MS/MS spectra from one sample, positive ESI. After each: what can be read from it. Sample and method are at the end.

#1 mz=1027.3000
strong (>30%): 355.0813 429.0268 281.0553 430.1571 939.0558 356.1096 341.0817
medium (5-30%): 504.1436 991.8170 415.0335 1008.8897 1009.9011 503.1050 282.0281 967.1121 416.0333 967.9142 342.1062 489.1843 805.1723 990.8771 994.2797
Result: Reads as siloxane background ion. A better scan would help confirm this. Retention 1480 s.

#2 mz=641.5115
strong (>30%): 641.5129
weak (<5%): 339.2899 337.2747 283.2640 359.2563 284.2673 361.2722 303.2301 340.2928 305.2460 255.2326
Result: Ion C39H70NaO5+, likely [M+Na]+ of C39H70O5; structure open. Class: Glycerolipids. Retention 1348 s.

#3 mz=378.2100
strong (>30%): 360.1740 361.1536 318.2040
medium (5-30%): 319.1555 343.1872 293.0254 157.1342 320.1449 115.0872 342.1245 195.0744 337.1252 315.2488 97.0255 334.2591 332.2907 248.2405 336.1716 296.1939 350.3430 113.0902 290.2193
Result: Small ions: 157.1342 C8H17N2O+, 115.0872 C5H11N2O+. Retention 1837 s.

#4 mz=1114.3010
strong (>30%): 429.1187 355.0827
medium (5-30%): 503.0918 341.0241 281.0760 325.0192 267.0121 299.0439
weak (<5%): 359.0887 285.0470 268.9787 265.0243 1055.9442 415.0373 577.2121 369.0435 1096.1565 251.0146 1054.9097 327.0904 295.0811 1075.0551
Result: Reads as siloxane background ion. A better scan would help confirm this. Retention 1520 s.

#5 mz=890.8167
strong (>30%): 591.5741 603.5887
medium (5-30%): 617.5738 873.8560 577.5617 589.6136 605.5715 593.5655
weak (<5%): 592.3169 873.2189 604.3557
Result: Fragments: 617.5738 C37H77O6+, 591.5741 C39H75O3+. Best ion formula, uncertain: C56H108NO6+. Retention 1711 s.

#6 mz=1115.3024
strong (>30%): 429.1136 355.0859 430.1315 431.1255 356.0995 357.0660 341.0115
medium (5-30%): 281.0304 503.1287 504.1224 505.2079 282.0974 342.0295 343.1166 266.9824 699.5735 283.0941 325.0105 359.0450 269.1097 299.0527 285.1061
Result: Reads as siloxane background ion. A better scan would help confirm this. Retention 1518 s.

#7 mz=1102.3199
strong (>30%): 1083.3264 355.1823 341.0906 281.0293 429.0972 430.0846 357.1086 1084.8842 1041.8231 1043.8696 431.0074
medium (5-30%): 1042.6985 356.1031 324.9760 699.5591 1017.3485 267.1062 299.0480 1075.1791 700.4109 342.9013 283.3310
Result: Reads as siloxane background ion. A better scan would help confirm this. Retention 1508 s.

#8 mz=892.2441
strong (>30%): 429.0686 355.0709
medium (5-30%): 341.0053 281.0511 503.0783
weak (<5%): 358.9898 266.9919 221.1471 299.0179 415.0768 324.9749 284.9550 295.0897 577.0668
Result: Reads as siloxane background ion. A better scan would help confirm this. Retention 1431 s.

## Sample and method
Instrument: LTQ Velos ETD
Study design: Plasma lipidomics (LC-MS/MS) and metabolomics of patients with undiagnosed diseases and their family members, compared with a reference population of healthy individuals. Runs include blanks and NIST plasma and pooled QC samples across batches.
Method: LC-MS/MS lipidomics, positive mode
Run type: pooled QC
Dataset: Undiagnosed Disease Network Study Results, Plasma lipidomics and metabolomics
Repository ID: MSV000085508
